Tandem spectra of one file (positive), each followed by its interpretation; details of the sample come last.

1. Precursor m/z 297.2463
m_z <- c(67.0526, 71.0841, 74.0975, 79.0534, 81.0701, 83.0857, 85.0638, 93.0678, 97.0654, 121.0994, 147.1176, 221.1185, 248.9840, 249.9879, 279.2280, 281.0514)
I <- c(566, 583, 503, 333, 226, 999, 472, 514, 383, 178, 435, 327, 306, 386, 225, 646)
Tentative composition C18H33O3+. Some main peaks are unassigned, so the spectrum may be mixed. RT 3.3 min.

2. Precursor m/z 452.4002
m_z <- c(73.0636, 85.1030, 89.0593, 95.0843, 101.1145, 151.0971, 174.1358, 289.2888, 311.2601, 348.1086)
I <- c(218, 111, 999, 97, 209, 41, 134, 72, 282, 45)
Tentative composition C24H54NO6+. The call may need more than this one scan. RT 3.4 min.
Peaks: m/z 151.0971 C6H15O4+ | m/z 289.2888 C21H37+ (loss of C3H17NO6)
Chance of each structure for C24H50O6 [M+NH4]+: CCCCCCCCCCCCCCOCCOCCOCCOCCOCCO 0.10 | something else 0.90

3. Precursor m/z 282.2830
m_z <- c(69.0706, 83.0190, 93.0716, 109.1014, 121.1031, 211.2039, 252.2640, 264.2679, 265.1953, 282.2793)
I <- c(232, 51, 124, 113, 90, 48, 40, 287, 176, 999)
Likely formula C18H35NO ([M+H]+, ion C18H36NO+). RT 3.4 min.
Peaks: m/z 69.0706 C5H9+ | m/z 109.1014 C8H13+ (loss of C10H23NO) | m/z 264.2679 C18H34N+ (loss of H2O) | m/z 282.2793 C18H36NO+ (precursor)

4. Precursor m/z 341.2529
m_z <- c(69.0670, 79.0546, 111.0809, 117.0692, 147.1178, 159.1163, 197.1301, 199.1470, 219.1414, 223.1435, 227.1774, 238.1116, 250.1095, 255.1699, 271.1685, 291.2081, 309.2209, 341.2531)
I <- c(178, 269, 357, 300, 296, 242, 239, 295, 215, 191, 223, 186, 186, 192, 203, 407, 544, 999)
Small ions: 117.0692 C9H9+, 111.0809 C7H11O+, 79.0546 C6H7+. No formula scored well. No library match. RT 3.4 min.

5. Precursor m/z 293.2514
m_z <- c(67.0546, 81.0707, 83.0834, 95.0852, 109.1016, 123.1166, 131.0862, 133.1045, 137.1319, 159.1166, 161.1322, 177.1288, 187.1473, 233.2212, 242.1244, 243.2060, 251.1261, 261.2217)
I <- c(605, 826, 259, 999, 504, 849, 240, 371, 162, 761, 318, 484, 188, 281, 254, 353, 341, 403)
Likely formula C19H32O2 ([M+H]+, ion C19H33O2+). RT 3.4 min.
Peaks: m/z 67.0546 C5H7+ | m/z 81.0707 C6H9+ | m/z 95.0852 C7H11+ (loss of C12H22O2) | m/z 109.1016 C8H13+ (loss of C11H20O2) | m/z 123.1166 C9H15+ (loss of C10H18O2) | m/z 131.0862 C10H11+ (loss of C9H22O2) | m/z 137.1319 C10H17+ (loss of C9H16O2) | m/z 159.1166 C12H15+ (loss of C7H18O2) | m/z 161.1322 C12H17+ (loss of C7H16O2) | m/z 261.2217 C18H29O+ (loss of CH4O)

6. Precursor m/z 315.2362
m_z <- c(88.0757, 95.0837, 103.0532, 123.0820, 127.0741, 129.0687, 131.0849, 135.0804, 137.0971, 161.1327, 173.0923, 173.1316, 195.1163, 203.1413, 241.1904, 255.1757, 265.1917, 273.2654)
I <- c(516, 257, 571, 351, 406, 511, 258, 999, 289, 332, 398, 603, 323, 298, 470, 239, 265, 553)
The ion is C21H31O2+. A better scan would help confirm this. RT 3.4 min.
Peaks: m/z 103.0532 C8H7+ | m/z 129.0687 C10H9+ (loss of C11H22O2) | m/z 131.0849 C10H11+ (loss of C11H20O2) | m/z 135.0804 C9H11O+ (loss of C12H20O) | m/z 161.1327 C12H17+ (loss of C9H14O2) | m/z 173.1316 C13H17+ (loss of C8H14O2) | m/z 255.1757 C18H23O+ (loss of C3H8O)

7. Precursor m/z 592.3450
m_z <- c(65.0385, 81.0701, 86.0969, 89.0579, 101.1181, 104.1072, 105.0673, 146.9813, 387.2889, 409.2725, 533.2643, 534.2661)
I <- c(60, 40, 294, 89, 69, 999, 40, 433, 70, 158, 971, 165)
A weak lead: LPC 22:5, C30H52NO7P, [M+Na]+. RT 3.5 min.
Peaks: m/z 65.0385 C5H5+ | m/z 81.0701 C6H9+ | m/z 86.0969 C5H12N+ | m/z 104.1072 C5H14NO+ | m/z 146.9813 C2H5NaO4P+ | m/z 533.2643 C27H43NaO7P+ (loss of C3H9N)

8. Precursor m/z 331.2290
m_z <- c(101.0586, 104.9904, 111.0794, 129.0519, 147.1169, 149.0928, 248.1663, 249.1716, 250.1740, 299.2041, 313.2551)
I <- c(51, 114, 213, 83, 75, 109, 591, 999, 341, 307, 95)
Tentative composition C19H32NaO3+. Another ion of the same compound would help confirm this. RT 3.5 min.

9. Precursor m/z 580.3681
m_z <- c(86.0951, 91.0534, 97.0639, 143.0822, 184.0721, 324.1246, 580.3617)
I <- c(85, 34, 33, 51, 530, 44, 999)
Tentative composition C28H55NO9P+. A better scan would help confirm this. RT 3.6 min.
Peaks: m/z 91.0534 C7H7+ | m/z 97.0639 C6H9O+ | m/z 184.0721 C5H15NO4P+ | m/z 580.3617 C28H55NO9P+ (precursor)

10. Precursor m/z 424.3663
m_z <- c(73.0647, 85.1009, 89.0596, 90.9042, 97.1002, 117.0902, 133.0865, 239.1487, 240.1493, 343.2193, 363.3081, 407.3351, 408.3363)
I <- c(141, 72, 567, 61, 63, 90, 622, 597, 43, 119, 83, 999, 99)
Likely Laureth-5, CCCCCCCCCCCCOCCOCCOCCOCCOCCO or a close isomer (C22H46O6, [M+NH4]+). Likely class: Organooxygen compounds. RT 3.6 min.
Peaks: m/z 73.0647 C4H9O+ | m/z 85.1009 C6H13+ | m/z 97.1002 C7H13+ | m/z 117.0902 C6H13O2+ | m/z 239.1487 C10H23O6+ (loss of C12H27N) | m/z 363.3081 C20H43O5+ (loss of C2H7NO) | m/z 407.3351 C22H47O6+ (loss of NH3)
Chance of each structure for C22H46O6 [M+NH4]+: Laureth-5, CCCCCCCCCCCCOCCOCCOCCOCCOCCO 0.78 | something else 0.22

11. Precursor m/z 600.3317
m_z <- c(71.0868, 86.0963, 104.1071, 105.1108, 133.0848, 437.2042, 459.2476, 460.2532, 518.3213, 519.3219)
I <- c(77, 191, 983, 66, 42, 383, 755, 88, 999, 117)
Small ions: 104.1071 C5H14NO+, 86.0963 C5H12N+. Commonly read as 104.1071 (choline), 86.0963 (leucine or isoleucine immonium), though other structures fit. No formula scored well. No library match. RT 3.6 min.

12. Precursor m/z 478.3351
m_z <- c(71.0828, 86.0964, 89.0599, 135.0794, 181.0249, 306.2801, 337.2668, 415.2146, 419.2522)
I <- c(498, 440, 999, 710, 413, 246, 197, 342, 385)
Small ions: 89.0599 C4H9O2+, 86.0964 C5H12N+. Commonly read as 89.0599 (polyethylene glycol unit), 86.0964 (leucine or isoleucine immonium), though other structures fit. No formula scored well. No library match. RT 3.6 min.

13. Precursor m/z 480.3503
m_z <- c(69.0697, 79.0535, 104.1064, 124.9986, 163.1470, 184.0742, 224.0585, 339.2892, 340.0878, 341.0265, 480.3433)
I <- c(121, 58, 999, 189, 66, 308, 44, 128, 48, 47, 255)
Likely formula C24H50NO6P ([M+H]+, ion C24H51NO6P+). A better scan would help confirm this. RT 3.6 min.
Peaks: m/z 69.0697 C5H9+ | m/z 79.0535 C6H7+ | m/z 104.1064 C5H14NO+ | m/z 124.9986 C2H6O4P+ | m/z 163.1470 C12H19+ | m/z 184.0742 C5H15NO4P+ | m/z 339.2892 C21H39O3+ (loss of C3H12NO3P) | m/z 480.3433 C24H51NO6P+ (precursor)

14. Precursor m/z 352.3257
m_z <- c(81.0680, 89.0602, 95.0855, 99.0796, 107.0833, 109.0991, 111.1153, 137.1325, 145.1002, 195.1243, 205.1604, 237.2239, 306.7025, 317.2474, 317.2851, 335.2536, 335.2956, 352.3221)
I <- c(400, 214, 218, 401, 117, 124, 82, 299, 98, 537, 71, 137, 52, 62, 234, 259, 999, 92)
Tentative composition C22H42NO2+. A better scan would help confirm this. RT 3.6 min.
Peaks: m/z 95.0855 C7H11+ | m/z 99.0796 C6H11O+ | m/z 137.1325 C10H17+ | m/z 145.1002 C11H13+ | m/z 317.2851 C22H37O+ (loss of H2O + NH3) | m/z 335.2956 C22H39O2+ (loss of NH3) | m/z 352.3221 C22H42NO2+ (precursor)

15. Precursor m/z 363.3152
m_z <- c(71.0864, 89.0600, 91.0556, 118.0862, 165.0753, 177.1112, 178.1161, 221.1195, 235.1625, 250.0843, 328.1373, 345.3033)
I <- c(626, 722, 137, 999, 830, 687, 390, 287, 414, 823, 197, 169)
Small ions: 118.0862 C5H12NO2+, 89.0600 C4H9O2+, 71.0864 C5H11+. Commonly read as 89.0600 (polyethylene glycol unit), though other structures fit. No formula scored well. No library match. RT 3.6 min.

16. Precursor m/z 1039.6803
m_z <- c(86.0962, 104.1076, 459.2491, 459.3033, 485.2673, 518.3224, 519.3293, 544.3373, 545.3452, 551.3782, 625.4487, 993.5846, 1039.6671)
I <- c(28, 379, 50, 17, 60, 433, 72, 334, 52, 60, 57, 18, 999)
A weak lead: LPC 18:2, C26H50NO7P, [2M+H]+. Another ion of the same compound would help confirm this. RT 3.6 min.
Peaks: m/z 86.0962 C5H12N+ | m/z 104.1076 C5H14NO+ | m/z 1039.6671 C52H101N2O14P2+ (precursor)

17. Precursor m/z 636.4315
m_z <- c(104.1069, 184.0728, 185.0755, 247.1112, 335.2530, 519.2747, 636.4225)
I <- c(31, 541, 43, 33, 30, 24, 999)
Likely formula C32H62NO9P ([M+H]+, ion C32H63NO9P+). RT 3.7 min.
Peaks: m/z 104.1069 C5H14NO+ | m/z 184.0728 C5H15NO4P+ | m/z 247.1112 C18H15O+ | m/z 636.4225 C32H63NO9P+ (precursor)

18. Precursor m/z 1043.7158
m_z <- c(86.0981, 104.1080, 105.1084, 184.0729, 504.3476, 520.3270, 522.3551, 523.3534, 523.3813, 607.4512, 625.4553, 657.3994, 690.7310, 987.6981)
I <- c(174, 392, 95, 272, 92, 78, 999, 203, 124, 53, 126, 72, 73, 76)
The ion is C52H105N2O14P2+. RT 3.7 min.

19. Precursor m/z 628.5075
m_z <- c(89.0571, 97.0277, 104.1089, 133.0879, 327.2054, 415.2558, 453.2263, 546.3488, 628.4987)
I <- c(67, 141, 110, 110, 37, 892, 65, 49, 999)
Likely formula C32H66O10 ([M+NH4]+, ion C32H70NO10+). RT 3.8 min.
Peaks: m/z 97.0277 C5H5O2+ | m/z 415.2558 C18H39O10+ | m/z 628.4987 C32H70NO10+ (precursor)
Chance of each structure for C32H66O10 [M+NH4]+: CCCCCCCCCCCCCCOCCOCCOCCOCCOCCOCCOCCOCCOCCO 0.39 | CCCCCCCCCCCCC(C)OCCOCCOCCOCCOCCOCCOCCOCCOCCO (in silico) 0.04 | something else 0.57

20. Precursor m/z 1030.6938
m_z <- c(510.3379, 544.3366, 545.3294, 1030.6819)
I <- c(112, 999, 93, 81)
Tentative composition C48H103N3NaO14P2+. Another ion of the same compound would help confirm this. Some main peaks are unassigned, so the spectrum may be mixed. RT 3.8 min.

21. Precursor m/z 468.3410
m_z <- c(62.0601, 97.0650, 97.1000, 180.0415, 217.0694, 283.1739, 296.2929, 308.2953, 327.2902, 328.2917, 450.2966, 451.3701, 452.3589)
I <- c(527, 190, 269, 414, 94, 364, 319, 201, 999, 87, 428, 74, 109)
Small ions: 97.1000 C7H13+, 62.0601 C2H8NO+. No formula scored well. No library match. RT 3.8 min.

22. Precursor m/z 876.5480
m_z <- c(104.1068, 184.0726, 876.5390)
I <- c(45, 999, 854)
Tentative composition C48H79NO11P+. A better scan would help confirm this. RT 3.9 min.
Peaks: m/z 104.1068 C5H14NO+ | m/z 184.0726 C5H15NO4P+ | m/z 876.5390 C48H79NO11P+ (precursor)
Chance of each structure for C48H78NO11P [M+H]+: CCC=CCC(O)C=CC=CC=CC(O)CC=CCC=CCCC(=O)OCC(COP(=O)([O-])OCC[N+](C)(C)C)OC(=O)CCCCCCCCc1oc(CCC)c(C)c1C 0.13 | CCC=CCC(O)C=CC=CCC=CC=CC(O)C=CCCCC(=O)OC(COC(=O)CCCCCCCCc1oc(CCC)c(C)c1C)COP(=O)([O-])OCC[N+](C)(C)C 0.06 | CCC=CCC(O)C=CC=CCC=CC=CC(O)C=CCCCC(=O)OCC(COP(=O)([O-])OCC[N+](C)(C)C)OC(=O)CCCCCCCCc1oc(CCC)c(C)c1C 0.03 | something else 0.78

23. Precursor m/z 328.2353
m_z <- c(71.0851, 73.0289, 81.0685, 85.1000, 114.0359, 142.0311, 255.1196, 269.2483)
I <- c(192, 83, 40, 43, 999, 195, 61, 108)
Small ions: 73.0289 C3H5O2+, 71.0851 C5H11+. No formula scored well. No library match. RT 3.9 min.

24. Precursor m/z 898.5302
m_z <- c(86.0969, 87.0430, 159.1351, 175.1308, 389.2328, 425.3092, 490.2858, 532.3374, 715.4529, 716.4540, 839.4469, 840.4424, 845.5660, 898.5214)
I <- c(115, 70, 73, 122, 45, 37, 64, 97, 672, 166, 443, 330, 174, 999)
Likely formula C48H78NO11P ([M+Na]+, ion C48H78NNaO11P+). RT 3.9 min.
Peaks: m/z 86.0969 C5H12N+ | m/z 87.0430 C4H7O2+ | m/z 389.2328 C23H33O5+ | m/z 425.3092 C21H45O8+ | m/z 839.4469 C45H69NaO11P+ (loss of C3H9N) | m/z 840.4424 C44H68NNaO11P+ (loss of C4H10) | m/z 898.5214 C48H78NNaO11P+ (precursor)

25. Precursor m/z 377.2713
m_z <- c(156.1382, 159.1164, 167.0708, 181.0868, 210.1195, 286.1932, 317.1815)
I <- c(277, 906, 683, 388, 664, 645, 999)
Tentative composition C21H38NaO4+. Another ion of the same compound would help confirm this. RT 3.9 min.

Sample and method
Mass spectrometer: 6560 Q-TOF LC/MS
Study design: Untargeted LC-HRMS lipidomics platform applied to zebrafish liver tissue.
Run type: pooled QC
Project: Lipidomics of zebrafish liver tissues
MassIVE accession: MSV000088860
